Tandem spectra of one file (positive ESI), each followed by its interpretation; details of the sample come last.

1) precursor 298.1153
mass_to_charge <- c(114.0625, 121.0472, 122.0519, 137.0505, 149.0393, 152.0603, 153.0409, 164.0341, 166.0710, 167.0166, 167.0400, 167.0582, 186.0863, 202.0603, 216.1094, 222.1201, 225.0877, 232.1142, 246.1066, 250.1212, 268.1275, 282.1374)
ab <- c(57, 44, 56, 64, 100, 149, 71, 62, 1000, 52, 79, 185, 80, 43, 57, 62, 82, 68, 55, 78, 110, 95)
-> Tentative composition C11H16N5O5+. Class: Purine nucleosides. RT 29 s.
Peaks: m/z 153.0409 C5H5N4O2+; m/z 164.0341 C8H6NO3+; m/z 186.0863 C7H12N3O3+; m/z 202.0603 C10H8N3O2+ loss of CH8N2O3; m/z 216.1094 C7H14N5O3+ loss of C4H2O2; m/z 225.0877 C10H13N2O4+ loss of CH3N3O

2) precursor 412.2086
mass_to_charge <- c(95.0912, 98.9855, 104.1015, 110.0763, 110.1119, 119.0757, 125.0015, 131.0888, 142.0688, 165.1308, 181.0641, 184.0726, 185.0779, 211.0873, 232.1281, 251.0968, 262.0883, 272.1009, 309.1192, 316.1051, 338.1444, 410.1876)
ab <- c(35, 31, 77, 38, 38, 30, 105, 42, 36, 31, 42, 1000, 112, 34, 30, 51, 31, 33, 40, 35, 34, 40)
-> Ion C17H35NO8P+, likely [M+H]+ of C17H34NO8P; structure open. Class: Glycerophospholipids. This scan alone may not settle the call. RT 169 s.
Peaks: m/z 181.0641 C13H9O+

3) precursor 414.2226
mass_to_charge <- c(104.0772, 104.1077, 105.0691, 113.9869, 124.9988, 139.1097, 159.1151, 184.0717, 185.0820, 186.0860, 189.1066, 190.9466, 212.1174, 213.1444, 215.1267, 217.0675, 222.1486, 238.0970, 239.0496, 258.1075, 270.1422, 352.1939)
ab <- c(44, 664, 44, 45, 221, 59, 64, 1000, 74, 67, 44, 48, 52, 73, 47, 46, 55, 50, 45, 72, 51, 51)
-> Tentatively the lipid LPC 9:0;O (C17H36NO8P, [M+H]+). RT 185 s.
Peaks: m/z 104.1077 C5H14NO+; m/z 105.0691 C8H9+; m/z 124.9988 C2H6O4P+; m/z 139.1097 C9H15O+; m/z 159.1151 C12H15+; m/z 185.0820 C9H13O4+; m/z 215.1267 C11H19O4+; m/z 222.1486 C13H20NO2+; m/z 258.1075 C8H21NO6P+

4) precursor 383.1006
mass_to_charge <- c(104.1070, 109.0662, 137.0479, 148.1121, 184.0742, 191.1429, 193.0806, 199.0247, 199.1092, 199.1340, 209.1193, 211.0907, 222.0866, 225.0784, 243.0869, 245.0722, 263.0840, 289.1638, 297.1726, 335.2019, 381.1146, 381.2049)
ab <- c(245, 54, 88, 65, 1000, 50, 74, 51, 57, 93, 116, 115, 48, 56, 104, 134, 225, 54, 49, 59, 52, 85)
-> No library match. Ranked ion formulas (unconfirmed): C15H19N4O6S+ (score 0.12, explains 81%). Low-mass fragments fit 148.1121 C10H14N+, 104.1070 C5H14NO+. Often a marker: 104.1070 (choline); isomers are possible. RT 206 s.

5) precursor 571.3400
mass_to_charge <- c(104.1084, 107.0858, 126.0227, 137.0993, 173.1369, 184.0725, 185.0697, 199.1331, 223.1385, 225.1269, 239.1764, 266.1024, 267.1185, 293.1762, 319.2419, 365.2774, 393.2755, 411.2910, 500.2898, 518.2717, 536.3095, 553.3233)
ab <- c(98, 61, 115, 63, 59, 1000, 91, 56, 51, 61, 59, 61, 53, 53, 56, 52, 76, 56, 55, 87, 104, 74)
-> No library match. No confident formula. Low-mass fragments fit 107.0858 C8H11+, 104.1084 C5H14NO+. RT 222 s.

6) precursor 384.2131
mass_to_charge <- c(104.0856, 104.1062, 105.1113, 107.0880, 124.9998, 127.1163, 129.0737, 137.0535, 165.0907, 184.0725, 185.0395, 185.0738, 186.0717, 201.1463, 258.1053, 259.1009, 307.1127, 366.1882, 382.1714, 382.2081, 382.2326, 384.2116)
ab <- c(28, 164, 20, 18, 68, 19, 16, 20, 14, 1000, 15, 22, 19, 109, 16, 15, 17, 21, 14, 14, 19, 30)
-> Tentatively the lipid LPC 8:0 (C16H34NO7P, [M+H]+). RT 227 s.
Peaks: m/z 104.1062 C5H14NO+; m/z 124.9998 C2H6O4P+; m/z 201.1463 C11H21O3+; m/z 384.2116 C16H35NO7P+ precursor

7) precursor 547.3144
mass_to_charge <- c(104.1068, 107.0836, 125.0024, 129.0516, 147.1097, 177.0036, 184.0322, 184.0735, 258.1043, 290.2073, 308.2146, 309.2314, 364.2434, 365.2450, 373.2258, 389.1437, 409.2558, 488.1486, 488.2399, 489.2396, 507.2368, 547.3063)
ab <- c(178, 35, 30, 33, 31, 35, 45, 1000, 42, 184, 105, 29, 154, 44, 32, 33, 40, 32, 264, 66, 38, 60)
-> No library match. No confident formula. Neutral losses: C3H9N to 488.2399. Low-mass fragments fit 104.1068 C5H14NO+. Often a marker: 104.1068 (choline); isomers are possible. RT 230 s.

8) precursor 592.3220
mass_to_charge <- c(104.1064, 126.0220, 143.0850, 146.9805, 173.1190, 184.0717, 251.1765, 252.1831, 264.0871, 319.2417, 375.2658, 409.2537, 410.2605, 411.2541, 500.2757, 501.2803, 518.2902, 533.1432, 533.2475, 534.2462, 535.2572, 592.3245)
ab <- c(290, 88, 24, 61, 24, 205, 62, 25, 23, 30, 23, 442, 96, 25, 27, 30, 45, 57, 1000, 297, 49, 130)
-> Tentatively the lipid LPC 18:1;O3 (C26H52NO10P, [M+Na]+). This ion alone may not settle the call. RT 231 s.
Peaks: m/z 104.1064 C5H14NO+; m/z 146.9805 C2H5NaO4P+; m/z 533.2475 C23H43NaO10P+ loss of C3H9N; m/z 534.2462 C22H42NNaO10P+ loss of C4H10; m/z 535.2572 C23H45NaO10P+ loss of C3H7N; m/z 592.3245 C26H52NNaO10P+ precursor

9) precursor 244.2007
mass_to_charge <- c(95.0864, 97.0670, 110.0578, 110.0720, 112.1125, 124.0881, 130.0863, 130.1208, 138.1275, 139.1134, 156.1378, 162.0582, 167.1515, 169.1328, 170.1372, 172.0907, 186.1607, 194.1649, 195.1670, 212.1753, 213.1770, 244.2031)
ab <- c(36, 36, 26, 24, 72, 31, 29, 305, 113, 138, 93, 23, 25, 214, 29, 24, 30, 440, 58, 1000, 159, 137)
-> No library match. Ranked ion formulas (unconfirmed): C12H26N3O2+ (score 0.20, explains 71%). Neutral losses: CH4O to 212.1753. Low-mass fragments fit 112.1125 C7H14N+. RT 233 s.

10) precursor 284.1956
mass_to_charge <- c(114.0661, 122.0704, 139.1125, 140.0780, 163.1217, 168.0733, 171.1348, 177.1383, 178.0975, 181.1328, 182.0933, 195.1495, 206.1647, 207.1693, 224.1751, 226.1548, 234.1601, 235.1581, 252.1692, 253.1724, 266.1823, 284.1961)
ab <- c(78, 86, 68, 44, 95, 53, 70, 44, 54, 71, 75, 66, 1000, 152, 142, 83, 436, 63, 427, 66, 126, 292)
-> Ion C14H26N3O3+, likely [M+H]+ of C14H25N3O3; structure open. RT 234 s.
Peaks: m/z 114.0661 C4H8N3O+; m/z 122.0704 C6H8N3+; m/z 139.1125 C9H15O+; m/z 163.1217 C10H15N2+; m/z 177.1383 C11H17N2+; m/z 181.1328 C10H17N2O+; m/z 195.1495 C11H19N2O+ loss of C3H7NO2; m/z 206.1647 C12H20N3+ loss of C2H6O3; m/z 224.1751 C12H22N3O+ loss of C2H4O2; m/z 226.1548 C11H20N3O2+ loss of C3H6O; m/z 234.1601 C13H20N3O+ loss of CH6O2; m/z 252.1692 C13H22N3O2+ loss of CH4O; m/z 284.1961 C14H26N3O3+ precursor

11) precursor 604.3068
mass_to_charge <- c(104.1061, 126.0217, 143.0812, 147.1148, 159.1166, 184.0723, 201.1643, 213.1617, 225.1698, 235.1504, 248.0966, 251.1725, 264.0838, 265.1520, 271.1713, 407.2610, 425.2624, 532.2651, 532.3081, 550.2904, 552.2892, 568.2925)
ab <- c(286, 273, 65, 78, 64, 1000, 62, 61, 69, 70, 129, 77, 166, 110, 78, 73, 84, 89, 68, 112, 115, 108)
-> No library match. No confident formula. Low-mass fragments fit 159.1166 C12H15+, 104.1061 C5H14NO+. Often a marker: 104.1061 (choline); isomers are possible. RT 237 s.

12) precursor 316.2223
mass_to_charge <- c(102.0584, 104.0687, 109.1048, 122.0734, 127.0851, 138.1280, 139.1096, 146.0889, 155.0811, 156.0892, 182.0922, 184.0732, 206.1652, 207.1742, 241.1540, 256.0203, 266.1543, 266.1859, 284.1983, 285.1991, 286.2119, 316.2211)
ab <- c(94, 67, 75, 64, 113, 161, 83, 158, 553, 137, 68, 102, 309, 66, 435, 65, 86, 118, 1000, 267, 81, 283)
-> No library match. Ranked ion formulas (unconfirmed): C15H30N3O4+ (score 0.17, explains 75%). Neutral losses: CH4O to 284.1983. Low-mass fragments fit 138.1280 C9H16N+, 104.0687 C4H10NO2+. RT 245 s.

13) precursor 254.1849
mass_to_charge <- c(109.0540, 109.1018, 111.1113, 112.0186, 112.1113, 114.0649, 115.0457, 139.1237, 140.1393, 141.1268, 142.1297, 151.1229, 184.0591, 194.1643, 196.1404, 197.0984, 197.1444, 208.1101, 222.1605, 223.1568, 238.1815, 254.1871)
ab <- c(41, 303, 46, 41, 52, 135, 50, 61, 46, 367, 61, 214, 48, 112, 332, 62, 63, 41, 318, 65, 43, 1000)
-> Tentative composition C13H24N3O2+. This scan alone may not settle the call. RT 248 s.
Peaks: m/z 109.1018 C8H13+; m/z 112.1113 C7H14N+; m/z 114.0649 C4H8N3O+; m/z 139.1237 C8H15N2+; m/z 141.1268 C9H17O+; m/z 151.1229 C9H15N2+; m/z 194.1643 C11H20N3+ loss of C2H4O2; m/z 222.1605 C12H20N3O+ loss of CH4O; m/z 254.1871 C13H24N3O2+ precursor

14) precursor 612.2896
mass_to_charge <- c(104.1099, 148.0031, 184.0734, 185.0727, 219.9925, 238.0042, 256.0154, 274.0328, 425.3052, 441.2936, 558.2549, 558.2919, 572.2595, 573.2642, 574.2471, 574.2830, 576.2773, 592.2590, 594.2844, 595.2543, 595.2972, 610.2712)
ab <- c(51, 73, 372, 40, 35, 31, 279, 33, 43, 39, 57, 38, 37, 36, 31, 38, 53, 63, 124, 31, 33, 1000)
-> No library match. Ranked ion formulas (unconfirmed): C30H47NO10P+ (score 0.11, explains 90%). RT 250 s.

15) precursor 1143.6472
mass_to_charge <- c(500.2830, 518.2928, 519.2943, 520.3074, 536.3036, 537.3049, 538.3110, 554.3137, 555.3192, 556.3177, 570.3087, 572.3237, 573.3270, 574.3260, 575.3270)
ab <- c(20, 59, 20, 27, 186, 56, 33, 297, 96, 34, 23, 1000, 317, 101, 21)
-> Tentative composition C58H99N2O16S2+. This ion alone may not settle the call. Much of the strong signal is not assigned to this ion. RT 251 s.

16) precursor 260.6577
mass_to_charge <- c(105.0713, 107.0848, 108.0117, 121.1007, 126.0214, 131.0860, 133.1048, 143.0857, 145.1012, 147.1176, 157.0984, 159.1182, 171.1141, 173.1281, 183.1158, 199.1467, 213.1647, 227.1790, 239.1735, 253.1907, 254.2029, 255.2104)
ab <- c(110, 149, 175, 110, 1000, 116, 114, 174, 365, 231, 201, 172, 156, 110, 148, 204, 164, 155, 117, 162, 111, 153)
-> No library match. No confident formula. RT 258 s.

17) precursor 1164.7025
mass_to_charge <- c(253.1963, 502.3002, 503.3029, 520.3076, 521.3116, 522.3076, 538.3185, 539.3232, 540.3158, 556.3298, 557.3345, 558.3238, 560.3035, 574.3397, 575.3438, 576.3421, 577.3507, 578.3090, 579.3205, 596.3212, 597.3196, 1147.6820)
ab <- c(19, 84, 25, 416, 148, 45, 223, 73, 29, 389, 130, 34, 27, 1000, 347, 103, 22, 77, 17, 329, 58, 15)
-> Ion formula C58H106N3O16S2+; adduct and structure open. This ion alone may not settle the call. Much of the strong signal is not assigned to this ion. RT 260 s.

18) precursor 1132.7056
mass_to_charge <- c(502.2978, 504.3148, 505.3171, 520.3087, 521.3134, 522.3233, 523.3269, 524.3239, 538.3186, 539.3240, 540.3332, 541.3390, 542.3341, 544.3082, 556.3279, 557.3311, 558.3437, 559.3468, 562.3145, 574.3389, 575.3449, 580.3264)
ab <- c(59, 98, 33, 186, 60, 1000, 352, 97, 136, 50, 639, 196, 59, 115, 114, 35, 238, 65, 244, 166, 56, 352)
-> Ion formula C58H106N3O14S2+; adduct and structure open. This ion alone may not settle the call. Much of the strong signal is not assigned to this ion. RT 275 s.

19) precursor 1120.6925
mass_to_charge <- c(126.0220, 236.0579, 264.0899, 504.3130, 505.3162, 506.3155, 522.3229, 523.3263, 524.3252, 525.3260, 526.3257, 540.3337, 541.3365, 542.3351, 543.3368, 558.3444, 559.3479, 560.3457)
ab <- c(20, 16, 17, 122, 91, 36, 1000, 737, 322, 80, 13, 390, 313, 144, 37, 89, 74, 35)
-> Tentative composition C66H94N3O12+. This ion alone may not settle the call. Much of the strong signal is not assigned to this ion. RT 279 s.

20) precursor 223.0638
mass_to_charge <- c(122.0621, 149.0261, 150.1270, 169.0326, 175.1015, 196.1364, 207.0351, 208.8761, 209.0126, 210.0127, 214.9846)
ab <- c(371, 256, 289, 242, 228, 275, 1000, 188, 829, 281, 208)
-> Likely siloxane background ion. This scan alone may not settle the call. RT 284 s.

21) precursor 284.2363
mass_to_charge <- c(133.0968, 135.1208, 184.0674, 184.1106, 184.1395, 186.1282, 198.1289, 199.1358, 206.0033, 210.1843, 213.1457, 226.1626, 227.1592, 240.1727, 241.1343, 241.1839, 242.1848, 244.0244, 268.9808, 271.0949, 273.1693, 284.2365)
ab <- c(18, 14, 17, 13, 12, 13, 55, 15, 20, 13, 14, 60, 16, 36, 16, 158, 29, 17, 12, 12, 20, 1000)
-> Tentative composition C20H30N+. RT 294 s.
Ranked candidates for C20H29N [M+H]+: 0.34 CC(C)C=C1CCCc2c1nc(C(C)C)c1c2CCCC1; 0.03 CCCc1cc2c(C(C)C)cc3c(c2n1C)CCC3CC; 0.03 CC1=C(N(c2ccccc2C)C(C)C)C(C)=C(C(C)C)C1; 0.60 none of these
Peaks: m/z 184.1106 C13H14N+; m/z 186.1282 C13H16N+ loss of C7H14; m/z 198.1289 C14H16N+ loss of C6H14; m/z 240.1727 C17H22N+ loss of C3H8; m/z 284.2365 C20H30N+ precursor

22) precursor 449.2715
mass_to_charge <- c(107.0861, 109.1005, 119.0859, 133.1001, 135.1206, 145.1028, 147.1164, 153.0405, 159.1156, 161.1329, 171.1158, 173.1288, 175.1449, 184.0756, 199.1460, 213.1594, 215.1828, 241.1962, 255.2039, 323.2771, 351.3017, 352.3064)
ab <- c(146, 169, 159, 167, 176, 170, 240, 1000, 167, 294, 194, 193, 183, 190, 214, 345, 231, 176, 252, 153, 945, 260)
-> Tentative composition C26H41O4S+. RT 308 s.
Peaks: m/z 107.0861 C8H11+; m/z 109.1005 C8H13+; m/z 119.0859 C9H11+; m/z 133.1001 C10H13+; m/z 145.1028 C8H17S+; m/z 147.1164 C11H15+; m/z 159.1156 C12H15+; m/z 161.1329 C12H17+; m/z 171.1158 C13H15+; m/z 199.1460 C15H19+; m/z 215.1828 C13H27S+; m/z 351.3017 C26H39+ loss of H2O4S

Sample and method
Source given for the study: animalia
Mass spectrometer: maXis
Preparation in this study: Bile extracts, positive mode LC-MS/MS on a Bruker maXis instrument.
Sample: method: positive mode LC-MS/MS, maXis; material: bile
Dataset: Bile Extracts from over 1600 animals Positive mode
